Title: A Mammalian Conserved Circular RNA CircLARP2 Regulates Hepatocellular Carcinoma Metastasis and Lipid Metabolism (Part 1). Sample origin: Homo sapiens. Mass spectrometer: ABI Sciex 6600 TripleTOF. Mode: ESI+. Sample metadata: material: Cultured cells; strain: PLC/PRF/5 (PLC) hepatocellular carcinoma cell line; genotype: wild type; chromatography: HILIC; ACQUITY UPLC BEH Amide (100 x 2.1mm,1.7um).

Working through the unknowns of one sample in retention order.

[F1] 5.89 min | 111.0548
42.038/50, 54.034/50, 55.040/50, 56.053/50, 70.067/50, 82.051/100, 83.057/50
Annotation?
The ion is C5H7N2O+. This scan alone may not settle the call. Much of the strong signal is not assigned to this ion.

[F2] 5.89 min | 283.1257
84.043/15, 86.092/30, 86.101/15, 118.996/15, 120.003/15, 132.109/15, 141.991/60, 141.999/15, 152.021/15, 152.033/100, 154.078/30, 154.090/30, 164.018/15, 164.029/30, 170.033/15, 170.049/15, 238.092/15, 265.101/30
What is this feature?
Likely gamma-Glutamylleucine, CC(C)CC(NC(=O)CCC(N)C(=O)O)C(=O)O or a close isomer (C11H20N2O5, [M+Na]+). Likely class: Carboxylic acids and derivatives. This ion alone may not settle the call.
Peaks: m/z 118.996 CH4NaO5+; m/z 152.033 C7H6NO3+

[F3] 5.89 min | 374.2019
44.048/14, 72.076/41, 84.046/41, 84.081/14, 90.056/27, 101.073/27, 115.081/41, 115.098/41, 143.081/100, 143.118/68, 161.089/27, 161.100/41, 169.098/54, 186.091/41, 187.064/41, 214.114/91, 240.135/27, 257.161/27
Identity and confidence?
Tentatively CC(N)C(=O)NC(C)C(=O)NC(C)C(=O)NC(C)C(=O)NC(C)C(=O)O or a related isomer (C15H27N5O6, [M+H]+). This scan alone may not settle the call.
Chance of each structure for C15H27N5O6 [M+H]+: 0.56 CC(N)C(=O)NC(C)C(=O)NC(C)C(=O)NC(C)C(=O)NC(C)C(=O)O; 0.44 not listed
Peaks: m/z 84.081 C5H10N+; m/z 90.056 C3H8NO2+; m/z 115.098 C4H11N4+; m/z 143.081 C6H11N2O2+; m/z 143.118 C7H15N2O+; m/z 169.098 C8H13N2O2+; m/z 186.091 C12H12NO+; m/z 240.135 C11H18N3O3+; m/z 257.161 C11H21N4O3+

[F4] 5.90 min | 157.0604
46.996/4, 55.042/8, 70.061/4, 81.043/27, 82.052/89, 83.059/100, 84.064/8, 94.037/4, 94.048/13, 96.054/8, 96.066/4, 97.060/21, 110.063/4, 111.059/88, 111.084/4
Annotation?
Ion formula probably C6H9N2O3+. This spectrum alone may not be enough to confirm it.
Chance of each structure for C6H8N2O3 [M+H]+: 0.43 O=C(O)C(O)Cc1c[nH]cn1; 0.57 not listed
Peaks: m/z 81.043 C4H5N2+ (loss of C2H4O3); m/z 83.059 C4H7N2+ (loss of C2H2O3)

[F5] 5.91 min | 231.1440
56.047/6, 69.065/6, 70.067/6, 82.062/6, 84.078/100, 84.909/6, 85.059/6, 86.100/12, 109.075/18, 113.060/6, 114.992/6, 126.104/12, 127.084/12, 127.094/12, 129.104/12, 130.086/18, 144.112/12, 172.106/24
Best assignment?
Ion formula probably C9H19N4O3+. This spectrum alone may not be enough to confirm it.

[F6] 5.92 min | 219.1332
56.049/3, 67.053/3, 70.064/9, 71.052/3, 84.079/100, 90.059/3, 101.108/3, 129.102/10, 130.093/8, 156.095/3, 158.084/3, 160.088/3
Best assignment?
Ion formula probably C9H19N2O4+. This spectrum alone may not be enough to confirm it.
Peaks: m/z 70.064 C4H8N+; m/z 84.079 C5H10N+; m/z 129.102 C6H13N2O+ (loss of C3H6O3)

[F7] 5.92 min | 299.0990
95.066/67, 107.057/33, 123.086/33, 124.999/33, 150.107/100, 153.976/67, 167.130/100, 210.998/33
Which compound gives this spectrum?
The ion is C11H20KN2O5+. This ion alone may not settle the call.

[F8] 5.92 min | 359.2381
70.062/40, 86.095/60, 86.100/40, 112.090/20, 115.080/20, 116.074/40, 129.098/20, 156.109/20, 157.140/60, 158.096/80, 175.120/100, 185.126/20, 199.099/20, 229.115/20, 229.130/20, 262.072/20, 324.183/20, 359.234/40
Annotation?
Ion formula probably C15H31N6O4+.
Chance of each structure for C15H30N6O4 [M+H]+: 0.21 alanylisoleucylarginine, CCC(C)C(NC(=O)C(C)N)C(=O)NC(CCCN=C(N)N)C(=O)O; 0.18 alanylleucylarginine, CC(C)CC(NC(=O)C(C)N)C(=O)NC(CCCN=C(N)N)C(=O)O; 0.10 leucylalanylarginine, CC(C)CC(N)C(=O)NC(C)C(=O)NC(CCCN=C(N)N)C(=O)O; 0.51 not listed
Peaks: m/z 86.095 C5H12N+; m/z 158.096 C11H12N+; m/z 229.130 C9H17N4O3+

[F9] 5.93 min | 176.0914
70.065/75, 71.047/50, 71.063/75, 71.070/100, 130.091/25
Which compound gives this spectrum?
The ion is C7H14NO4+.

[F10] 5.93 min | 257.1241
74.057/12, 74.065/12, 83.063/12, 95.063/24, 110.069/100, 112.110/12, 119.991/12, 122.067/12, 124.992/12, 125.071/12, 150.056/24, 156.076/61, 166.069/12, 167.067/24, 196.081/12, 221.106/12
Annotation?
Ion formula probably C10H17N4O4+. This ion alone may not settle the call.

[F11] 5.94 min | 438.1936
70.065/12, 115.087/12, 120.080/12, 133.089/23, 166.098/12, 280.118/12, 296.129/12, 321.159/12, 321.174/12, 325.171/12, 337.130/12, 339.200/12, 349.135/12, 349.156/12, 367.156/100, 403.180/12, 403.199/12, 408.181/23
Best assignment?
Losses from the precursor: CH2O to 408.181. By mass alone: 115.087 C5H11N2O+, 70.065 C4H8N+.

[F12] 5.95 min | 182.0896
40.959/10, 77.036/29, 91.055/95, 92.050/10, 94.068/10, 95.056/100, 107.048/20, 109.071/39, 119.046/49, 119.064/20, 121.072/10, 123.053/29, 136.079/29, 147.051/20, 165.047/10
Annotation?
Losses from the precursor: H2O + NH3 to 147.051.

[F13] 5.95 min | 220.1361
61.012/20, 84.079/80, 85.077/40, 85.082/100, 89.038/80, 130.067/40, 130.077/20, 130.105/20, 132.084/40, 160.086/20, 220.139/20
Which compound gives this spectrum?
The ion is C9H19N2O4+. The selected precursor is its M+1 isotope peak. The spectrum may be mixed.

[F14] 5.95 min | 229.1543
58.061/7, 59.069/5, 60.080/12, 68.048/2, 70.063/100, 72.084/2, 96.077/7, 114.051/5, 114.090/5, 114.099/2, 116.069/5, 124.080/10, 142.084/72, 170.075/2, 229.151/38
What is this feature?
The ion is C11H21N2O3+. This scan alone may not settle the call.

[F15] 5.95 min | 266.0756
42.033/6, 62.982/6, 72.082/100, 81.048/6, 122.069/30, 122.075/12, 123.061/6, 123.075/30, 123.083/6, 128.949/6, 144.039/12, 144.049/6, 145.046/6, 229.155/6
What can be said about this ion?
Ion formula probably C7H18NNaO6P+. This ion alone may not settle the call.

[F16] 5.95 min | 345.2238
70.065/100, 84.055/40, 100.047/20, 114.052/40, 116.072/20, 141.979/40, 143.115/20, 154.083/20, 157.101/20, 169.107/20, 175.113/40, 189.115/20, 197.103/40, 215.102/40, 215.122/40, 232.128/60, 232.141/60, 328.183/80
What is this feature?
By mass alone: 157.101 C12H13+, 70.065 C4H8N+. Commonly read as 70.065 (proline immonium), though other structures fit.

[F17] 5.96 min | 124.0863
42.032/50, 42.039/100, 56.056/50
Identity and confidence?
The ion is C6H10N3+. This scan alone may not settle the call. Much of the strong signal is not assigned to this ion.

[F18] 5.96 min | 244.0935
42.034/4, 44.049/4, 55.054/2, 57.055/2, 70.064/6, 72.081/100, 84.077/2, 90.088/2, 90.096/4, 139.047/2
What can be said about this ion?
Tentatively CN(C)CCOP(=O)(O)OCC(O)CO (C7H18NO6P, [M+H]+).
Chance of each structure for C7H18NO6P [M+H]+: 0.52 CN(C)CCOP(=O)(O)OCC(O)CO; 0.48 not listed
Peaks: m/z 42.034 C2H4N+; m/z 44.049 C2H6N+; m/z 70.064 C4H8N+; m/z 72.081 C4H10N+

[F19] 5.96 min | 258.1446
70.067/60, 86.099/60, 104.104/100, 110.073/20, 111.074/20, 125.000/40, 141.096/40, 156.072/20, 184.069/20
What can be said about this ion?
Ion formula probably C11H20N3O4+. This spectrum alone may not be enough to confirm it. Much of the strong signal is not assigned to this ion. The spectrum may be mixed.

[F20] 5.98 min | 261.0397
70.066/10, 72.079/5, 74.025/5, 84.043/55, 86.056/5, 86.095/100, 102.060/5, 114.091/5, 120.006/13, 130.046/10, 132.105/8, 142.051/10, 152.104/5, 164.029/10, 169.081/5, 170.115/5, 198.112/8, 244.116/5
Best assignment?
By mass alone: 70.066 C4H8N+. The spectrum may be mixed.

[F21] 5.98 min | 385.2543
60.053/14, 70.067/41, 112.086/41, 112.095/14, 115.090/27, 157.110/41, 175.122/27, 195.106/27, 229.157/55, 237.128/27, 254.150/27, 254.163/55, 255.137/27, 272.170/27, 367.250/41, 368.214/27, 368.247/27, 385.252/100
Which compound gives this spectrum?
Tentatively Ile-Pro-Arg, CCC(C)C(N)C(=O)N1CCCC1C(=O)NC(CCCN=C(N)N)C(=O)O or a related isomer (C17H32N6O4, [M+H]+). This scan alone may not settle the call.
Peaks: m/z 112.086 C5H10N3+; m/z 175.122 C11H15N2+; m/z 237.128 C6H17N6O4+; m/z 254.150 C12H20N3O3+; m/z 254.163 C16H20N3+; m/z 272.170 C11H22N5O3+; m/z 385.252 precursor

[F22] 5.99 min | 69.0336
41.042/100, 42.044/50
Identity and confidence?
The ion is C4H5O+. This ion alone may not settle the call.

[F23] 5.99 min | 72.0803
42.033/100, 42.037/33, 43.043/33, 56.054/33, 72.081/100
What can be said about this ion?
The ion is C4H10N+. Possibly formed in the source.
Peaks: m/z 42.033 C2H4N+ (loss of C2H6); m/z 72.081 precursor

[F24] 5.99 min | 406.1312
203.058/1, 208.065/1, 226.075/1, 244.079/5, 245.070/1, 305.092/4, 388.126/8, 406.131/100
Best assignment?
The ion is C14H25NNaO11+.
Peaks: m/z 244.079 C8H15NNaO6+; m/z 406.131 precursor

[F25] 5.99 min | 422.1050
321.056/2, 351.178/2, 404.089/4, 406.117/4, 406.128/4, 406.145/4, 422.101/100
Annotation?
Ion formula probably C14H25KNO11+. This ion alone may not settle the call.
